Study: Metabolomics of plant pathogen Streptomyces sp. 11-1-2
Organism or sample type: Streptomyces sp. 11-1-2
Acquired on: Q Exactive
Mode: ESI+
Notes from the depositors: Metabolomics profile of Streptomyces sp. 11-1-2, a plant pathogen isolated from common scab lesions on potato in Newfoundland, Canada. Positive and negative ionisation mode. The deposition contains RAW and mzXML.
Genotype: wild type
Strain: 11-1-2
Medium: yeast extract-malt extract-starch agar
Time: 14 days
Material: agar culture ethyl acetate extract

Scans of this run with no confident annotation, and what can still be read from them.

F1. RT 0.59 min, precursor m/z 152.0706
79.055 122 C6H7+ loss of C2H3NO2
82.066 166 C5H8N+ loss of C3H2O2
83.050 107 C5H7O+ loss of C3H3NO
92.901 73
96.045 89 C5H6NO+ loss of C3H4O
106.065 131 C7H8N+ loss of CH2O2
107.049 805 C7H7O+ loss of CH3NO
107.086 136
109.102 120
110.060 837 C6H8NO+ loss of C2H2O
124.076 170 C7H10NO+ loss of CO
134.060 363 C8H8NO+ loss of H2O
135.081 100
152.070 999 C8H10NO2+ (precursor)
Result: Likely Acetaminophen, CC(=O)Nc1ccc(O)cc1 (C8H9NO2, [M+H]+). Confidence 0.71.
Possible structures for C8H9NO2 [M+H]+ (probability): Acetaminophen, CC(=O)Nc1ccc(O)cc1: 71% | not listed: 29%

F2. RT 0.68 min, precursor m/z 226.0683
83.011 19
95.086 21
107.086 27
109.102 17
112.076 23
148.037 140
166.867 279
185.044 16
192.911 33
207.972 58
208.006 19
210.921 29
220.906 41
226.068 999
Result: The ion is C8H13NNaO5+. Another ion of the same compound would help confirm this.

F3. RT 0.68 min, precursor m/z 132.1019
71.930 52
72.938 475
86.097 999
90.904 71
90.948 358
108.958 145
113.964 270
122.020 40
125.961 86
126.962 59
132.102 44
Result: C6H14NO2+; most likely C6H13NO2 as [M+H]+. No structure assigned. Some main peaks are unassigned, so the spectrum may be mixed.

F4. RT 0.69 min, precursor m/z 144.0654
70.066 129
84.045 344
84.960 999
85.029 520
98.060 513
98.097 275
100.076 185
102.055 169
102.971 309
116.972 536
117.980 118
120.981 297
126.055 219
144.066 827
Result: The ion is C6H10NO3+. Possibly formed in the source.

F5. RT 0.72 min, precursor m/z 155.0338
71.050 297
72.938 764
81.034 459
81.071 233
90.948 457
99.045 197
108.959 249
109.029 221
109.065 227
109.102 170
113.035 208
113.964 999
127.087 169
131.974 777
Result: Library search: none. No confident formula. Precursor loses CH2O2 to 109.029, C2H2O3 to 81.034. Fragments with one fitting formula: 113.035 C4H5N2O2+, 109.029 C6H5O2+, 99.045 C5H7O2+, 81.034 C5H5O+.

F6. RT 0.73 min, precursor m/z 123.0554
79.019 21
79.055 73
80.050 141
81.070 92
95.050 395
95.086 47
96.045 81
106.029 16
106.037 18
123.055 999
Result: The ion is C6H7N2O+.

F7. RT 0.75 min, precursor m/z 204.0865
84.045 781 C4H6NO+ loss of C4H8O4
96.045 169 C5H6NO+ loss of C3H8O4
97.029 253 C5H5O2+ loss of C3H9NO3
98.060 162 C5H8NO+ loss of C3H6O4
114.055 119 C5H8NO2+ loss of C3H6O3
126.055 999 C6H8NO2+ loss of C2H6O3
127.039 177 C6H7O3+ loss of C2H7NO2
138.055 463 C7H8NO2+ loss of CH6O3
144.065 427 C6H10NO3+ loss of C2H4O2
162.076 270 C6H12NO4+ loss of C2H2O
168.066 111 C8H10NO3+ loss of 2 H2O
185.928 120
186.076 219 C8H12NO4+ loss of H2O
204.086 277 C8H14NO5+ (precursor)
Result: [M+H-H2O]+ of C8H15NO6; probably N-acetylglucosamine, CC(=O)NC1C(O)OC(CO)C(O)C1O or a near isomer. Confidence 0.75.
Possible structures for C8H15NO6 [M+H-H2O]+ (probability): N-acetylglucosamine, CC(=O)NC1C(O)OC(CO)C(O)C1O: 22% | N-Acetyl-D-Mannosamine, CC(=O)NC(C=O)C(O)C(O)C(O)CO: 5% | not listed: 73%

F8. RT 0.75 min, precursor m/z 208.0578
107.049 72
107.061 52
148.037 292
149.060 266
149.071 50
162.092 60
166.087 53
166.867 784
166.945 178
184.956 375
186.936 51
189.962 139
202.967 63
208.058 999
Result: The ion is C8H11NNaO4+. Another ion of the same compound would help confirm this.

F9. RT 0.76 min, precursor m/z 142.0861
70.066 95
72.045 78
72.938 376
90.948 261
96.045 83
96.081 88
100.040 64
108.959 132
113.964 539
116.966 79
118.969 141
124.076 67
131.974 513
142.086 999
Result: Tentative composition C7H12NO2+. Some main peaks are unassigned, so the spectrum may be mixed.

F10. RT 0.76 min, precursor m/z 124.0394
79.055 25
80.050 66 C5H6N+ loss of CO2
81.053 11
81.070 17
82.029 12 C4H4NO+ loss of C2H2O
82.066 22
82.074 14
95.050 11
96.045 207 C5H6NO+ loss of CO
96.053 47
96.081 56
106.066 11
112.040 41
124.040 999 C6H6NO2+ (precursor)
Result: C6H6NO2+; most likely C6H5NO2 as [M+H]+. No structure assigned. Confidence 0.79.
Possible structures for C6H5NO2 [M+H]+ (probability): nicotinic acid, O=C(O)c1cccnc1: 45% | Isonicotinic acid, O=C(O)c1ccncc1: 5% | not listed: 50%

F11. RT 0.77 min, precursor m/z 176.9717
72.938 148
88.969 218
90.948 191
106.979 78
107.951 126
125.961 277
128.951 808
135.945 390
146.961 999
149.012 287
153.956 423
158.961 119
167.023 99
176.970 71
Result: Likely iron adduct ion: FeC4H6N2ONa+. Confidence 0.93.

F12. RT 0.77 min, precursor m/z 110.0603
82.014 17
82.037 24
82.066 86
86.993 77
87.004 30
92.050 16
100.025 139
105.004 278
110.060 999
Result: The ion is C6H8NO+.

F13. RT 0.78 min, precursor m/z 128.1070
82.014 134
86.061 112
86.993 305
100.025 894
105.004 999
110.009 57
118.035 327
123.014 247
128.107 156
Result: The ion is C7H14NO+. Some main peaks are unassigned, so the spectrum may be mixed.

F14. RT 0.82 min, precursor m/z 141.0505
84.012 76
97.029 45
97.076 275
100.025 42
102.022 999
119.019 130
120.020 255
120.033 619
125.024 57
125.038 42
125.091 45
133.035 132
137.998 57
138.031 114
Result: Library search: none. No confident formula.

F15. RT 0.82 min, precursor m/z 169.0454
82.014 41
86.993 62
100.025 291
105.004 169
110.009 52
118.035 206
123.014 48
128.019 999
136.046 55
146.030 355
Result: Likely magnesium adduct ion: MgC5H9N2O3+. Confidence 0.85.
